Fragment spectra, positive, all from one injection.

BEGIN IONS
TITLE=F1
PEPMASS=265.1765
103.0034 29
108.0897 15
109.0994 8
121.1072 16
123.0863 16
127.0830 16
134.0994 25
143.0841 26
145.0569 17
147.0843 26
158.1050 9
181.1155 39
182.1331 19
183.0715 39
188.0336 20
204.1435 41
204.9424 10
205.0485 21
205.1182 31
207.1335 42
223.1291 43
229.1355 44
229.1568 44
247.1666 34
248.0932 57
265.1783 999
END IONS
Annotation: Neutral losses: H2O to 247.1666, 2 H2O to 229.1568, C3H6 to 223.1291. Eluted at 0.5 min.

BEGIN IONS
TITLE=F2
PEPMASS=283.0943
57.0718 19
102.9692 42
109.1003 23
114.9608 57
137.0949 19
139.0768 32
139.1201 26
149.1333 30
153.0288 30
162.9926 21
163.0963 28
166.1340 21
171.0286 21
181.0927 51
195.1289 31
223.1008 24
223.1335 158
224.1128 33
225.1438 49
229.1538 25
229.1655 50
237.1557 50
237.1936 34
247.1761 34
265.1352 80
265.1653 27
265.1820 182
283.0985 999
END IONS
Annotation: No confident match or formula. Eluted at 0.5 min.

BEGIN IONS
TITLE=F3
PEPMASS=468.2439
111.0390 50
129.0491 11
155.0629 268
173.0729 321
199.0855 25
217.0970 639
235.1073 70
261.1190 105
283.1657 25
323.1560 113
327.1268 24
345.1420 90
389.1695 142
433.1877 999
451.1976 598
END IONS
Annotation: Tentative composition C20H38NO11+. This scan alone may not settle the call. Much of the strong signal is not assigned to this ion. Eluted at 0.3 min.

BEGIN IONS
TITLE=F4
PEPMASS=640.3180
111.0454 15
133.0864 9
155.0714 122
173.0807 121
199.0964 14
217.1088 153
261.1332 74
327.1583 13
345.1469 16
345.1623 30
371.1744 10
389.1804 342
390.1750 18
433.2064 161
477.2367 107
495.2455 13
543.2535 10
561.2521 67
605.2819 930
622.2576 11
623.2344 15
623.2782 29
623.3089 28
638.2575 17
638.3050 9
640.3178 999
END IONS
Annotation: Neutral losses: H2O + NH3 to 605.2819. Small ions: 155.0714 C8H11O3+. Candidate ion formulas, none certain: C28H50NO15+, score 0.42. Eluted at 0.3 min.

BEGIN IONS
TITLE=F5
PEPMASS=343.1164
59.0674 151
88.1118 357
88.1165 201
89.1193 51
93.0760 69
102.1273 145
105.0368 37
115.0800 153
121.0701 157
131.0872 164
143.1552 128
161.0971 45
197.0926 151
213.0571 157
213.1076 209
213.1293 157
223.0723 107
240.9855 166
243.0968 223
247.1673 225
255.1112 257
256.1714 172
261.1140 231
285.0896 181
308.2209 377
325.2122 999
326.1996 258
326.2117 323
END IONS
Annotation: Small ions: 143.1552 C8H19N2+, 102.1273 C6H16N+, 88.1118 C5H14N+. Eluted at 0.5 min.

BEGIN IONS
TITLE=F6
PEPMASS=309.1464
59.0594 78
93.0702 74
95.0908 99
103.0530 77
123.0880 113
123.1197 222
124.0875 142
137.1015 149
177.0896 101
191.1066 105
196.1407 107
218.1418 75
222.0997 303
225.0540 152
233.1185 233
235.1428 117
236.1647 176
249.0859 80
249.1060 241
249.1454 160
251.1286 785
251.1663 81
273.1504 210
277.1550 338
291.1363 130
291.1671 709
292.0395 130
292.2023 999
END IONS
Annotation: Neutral losses: H2O to 291.1363. Small ions: 93.0702 C7H9+, 59.0594 C2H7N2+. Eluted at 0.5 min.

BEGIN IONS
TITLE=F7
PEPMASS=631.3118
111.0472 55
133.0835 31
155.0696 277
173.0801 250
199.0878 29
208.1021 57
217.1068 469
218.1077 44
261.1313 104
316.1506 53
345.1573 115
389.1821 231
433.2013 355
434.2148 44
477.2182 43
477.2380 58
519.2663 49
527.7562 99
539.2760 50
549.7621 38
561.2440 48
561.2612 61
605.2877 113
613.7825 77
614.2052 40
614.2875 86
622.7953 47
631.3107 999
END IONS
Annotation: Neutral losses: NH3 to 614.2875. Candidate ion formulas, none certain: C35H43N4O7+, score 0.14. Eluted at 0.3 min.

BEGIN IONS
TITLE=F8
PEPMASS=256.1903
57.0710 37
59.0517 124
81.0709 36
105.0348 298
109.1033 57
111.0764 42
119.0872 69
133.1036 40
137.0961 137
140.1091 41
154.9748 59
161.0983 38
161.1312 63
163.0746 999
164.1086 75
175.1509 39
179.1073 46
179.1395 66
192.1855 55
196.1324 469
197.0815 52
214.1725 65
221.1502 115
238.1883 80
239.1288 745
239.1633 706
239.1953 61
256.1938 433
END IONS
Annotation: Tentative composition C14H26NO3+. Eluted at 0.5 min.

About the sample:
Run type: pooled QC
Data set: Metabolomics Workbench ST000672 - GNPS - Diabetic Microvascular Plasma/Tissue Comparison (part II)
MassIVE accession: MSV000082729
